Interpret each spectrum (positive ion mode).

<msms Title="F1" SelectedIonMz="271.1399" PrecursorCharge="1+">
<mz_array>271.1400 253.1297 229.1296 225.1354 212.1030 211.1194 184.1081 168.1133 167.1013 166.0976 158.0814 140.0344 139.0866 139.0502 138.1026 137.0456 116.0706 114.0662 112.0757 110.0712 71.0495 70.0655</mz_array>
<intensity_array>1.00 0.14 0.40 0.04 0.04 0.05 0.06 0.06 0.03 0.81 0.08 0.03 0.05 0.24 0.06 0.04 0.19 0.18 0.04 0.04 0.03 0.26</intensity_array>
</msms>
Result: [M+H]+ of C11H18N4O4; best candidate, uncertain: CC(=O)NC(CCCNc1nc(O)c(C)[nH]1)C(=O)O. Likely class: Carboxylic acids and derivatives. Retention time: 21 s.
Ranked candidates for C11H18N4O4 [M+H]+: CC(=O)NC(CCCNc1nc(O)c(C)[nH]1)C(=O)O (0.52); something else (0.48)
Peaks: 70.0655: C4H8N+; 110.0712: C5H8N3+; 112.0757: C6H10NO+; 114.0662: C4H8N3O+; 116.0706: C5H10NO2+; 137.0456: C5H5N4O+; 138.1026: C7H12N3+; 139.0502: C6H7N2O2+; 139.0866: C7H11N2O+; 140.0344: C6H6NO3+; 158.0814: C7H12NO3+; 166.0976: C8H12N3O+; 168.1133: C8H14N3O+; 184.1081: C8H14N3O2+ (C3H5NO2 lost); 211.1194: C9H15N4O2+ (C2H4O2 lost); 212.1030: C9H14N3O3+ (C2H5NO lost); 225.1354: C10H17N4O2+ (CH2O2 lost); 229.1296: C9H17N4O3+ (C2H2O lost); 253.1297: C11H17N4O3+ (H2O lost); 271.1400: C11H19N4O4+ precursor

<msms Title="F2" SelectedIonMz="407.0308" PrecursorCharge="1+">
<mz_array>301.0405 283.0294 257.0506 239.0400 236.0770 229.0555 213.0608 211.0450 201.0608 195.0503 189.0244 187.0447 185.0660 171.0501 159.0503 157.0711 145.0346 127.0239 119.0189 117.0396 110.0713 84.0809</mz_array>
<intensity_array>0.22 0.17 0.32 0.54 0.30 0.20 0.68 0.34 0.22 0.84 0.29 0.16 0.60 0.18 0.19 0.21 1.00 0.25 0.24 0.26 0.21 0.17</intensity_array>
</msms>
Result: By mass alone: 110.0713 C5H8N3+, 84.0809 C5H10N+. Retention time: 22 s.

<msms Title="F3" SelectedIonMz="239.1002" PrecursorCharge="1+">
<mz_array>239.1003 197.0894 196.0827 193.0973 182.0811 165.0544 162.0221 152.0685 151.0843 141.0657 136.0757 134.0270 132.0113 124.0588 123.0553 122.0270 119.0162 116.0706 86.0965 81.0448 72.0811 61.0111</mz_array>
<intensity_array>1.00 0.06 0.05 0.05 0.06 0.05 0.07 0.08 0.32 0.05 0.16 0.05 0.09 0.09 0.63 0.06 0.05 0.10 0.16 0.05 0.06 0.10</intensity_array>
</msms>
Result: [M+Na]+ of C9H16N2O4, probably 2,5-Bis(acetylamino)pentanoic acid, CC(=O)NCCCC(NC(C)=O)C(=O)O. This ion alone may not settle the call. Retention time: 24 s.
Peaks: 72.0811: C4H10N+; 81.0448: C4H5N2+; 86.0965: C5H12N+; 116.0706: C5H10NO2+; 123.0553: C6H7N2O+; 136.0757: C8H10NO+; 141.0657: C6H9N2O2+ (C3H7NaO2 lost); 151.0843: C6H12N2NaO+ (C3H4O3 lost); 152.0685: C6H11NNaO2+ (C3H5NO2 lost); 165.0544: C9H9O3+ (H7N2NaO lost); 182.0811: C9H12NO3+ (H4NNaO lost); 197.0894: C7H14N2NaO3+ (C2H2O lost); 239.1003: C9H16N2NaO4+ precursor

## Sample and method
Sample origin: Mus musculus
Instrument: Q Exactive
Study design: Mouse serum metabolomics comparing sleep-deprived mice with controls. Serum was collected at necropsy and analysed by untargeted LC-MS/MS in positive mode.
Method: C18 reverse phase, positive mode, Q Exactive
Treatment: sleep deprivation
Material: serum
Strain: C57BL/6N
Extract: methanol-water (4:1)
Project: ONR Primary - plasma
Tags: sleep, GNPS, plasma, metabolomics
